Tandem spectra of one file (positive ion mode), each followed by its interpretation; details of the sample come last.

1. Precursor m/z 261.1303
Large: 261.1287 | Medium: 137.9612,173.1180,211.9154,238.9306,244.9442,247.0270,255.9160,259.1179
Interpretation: Best ion formula, uncertain: C10H22NaO6+. This ion alone may not settle the call. Retention time: 2.4 min.

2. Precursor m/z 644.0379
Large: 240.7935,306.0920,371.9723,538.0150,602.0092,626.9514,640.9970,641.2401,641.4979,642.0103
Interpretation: Best ion formula, uncertain: C23H25BrCl2N7O6+. A better scan would help confirm this. Retention time: 3.9 min.

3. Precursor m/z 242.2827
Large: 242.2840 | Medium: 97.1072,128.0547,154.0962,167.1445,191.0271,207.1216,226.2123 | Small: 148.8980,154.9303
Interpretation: Best ion formula, uncertain: C16H36N+. A better scan would help confirm this. Retention time: 5.0 min.

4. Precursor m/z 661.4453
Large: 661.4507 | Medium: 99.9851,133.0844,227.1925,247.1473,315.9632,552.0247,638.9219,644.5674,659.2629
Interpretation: Best ion formula, uncertain: C33H66NaO11+. This ion alone may not settle the call. Retention time: 6.3 min.

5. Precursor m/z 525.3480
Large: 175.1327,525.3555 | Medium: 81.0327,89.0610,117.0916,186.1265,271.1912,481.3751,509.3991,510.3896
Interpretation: Fragments with one fitting formula: 117.0916 C6H13O2+. Retention time: 6.8 min.

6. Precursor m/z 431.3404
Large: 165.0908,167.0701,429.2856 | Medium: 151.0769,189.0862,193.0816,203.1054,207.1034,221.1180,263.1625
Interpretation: No confident match or formula. Retention time: 9.1 min.

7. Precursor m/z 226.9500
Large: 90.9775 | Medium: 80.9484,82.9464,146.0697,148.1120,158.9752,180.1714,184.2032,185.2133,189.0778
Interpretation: Likely salt cluster ion: C3H3O6Na4+. A better scan would help confirm this. Retention time: 9.7 min.

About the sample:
Mass spectrometer: maXis
Study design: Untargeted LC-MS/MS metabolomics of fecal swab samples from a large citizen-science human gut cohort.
Run type: blank
Project: AmericanGut3K dataset
Repository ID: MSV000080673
